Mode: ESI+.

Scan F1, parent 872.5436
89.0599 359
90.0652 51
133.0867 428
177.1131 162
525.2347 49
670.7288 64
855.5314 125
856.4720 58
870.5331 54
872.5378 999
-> Tentative composition C38H82NO20+. It comes off at 3.3 min.

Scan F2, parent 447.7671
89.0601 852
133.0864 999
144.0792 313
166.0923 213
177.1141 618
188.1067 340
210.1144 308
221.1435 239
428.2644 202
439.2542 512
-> Fragments with one fitting formula: 89.0601 C4H9O2+. No confident formula. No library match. It comes off at 3.3 min.

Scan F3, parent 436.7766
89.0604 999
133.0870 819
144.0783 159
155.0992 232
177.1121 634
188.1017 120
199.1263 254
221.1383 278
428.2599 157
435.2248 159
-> Fragments with one fitting formula: 89.0604 C4H9O2+. No confident formula. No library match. It comes off at 3.3 min.

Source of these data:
Organism: Homo sapiens
Instrument: maXis impact HD
Material: stool (fecal swab)
Extract: 90% ethanol-water
Method: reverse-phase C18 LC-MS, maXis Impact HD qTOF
Project: American Gut Phase 1 - Metabolomics
Accession: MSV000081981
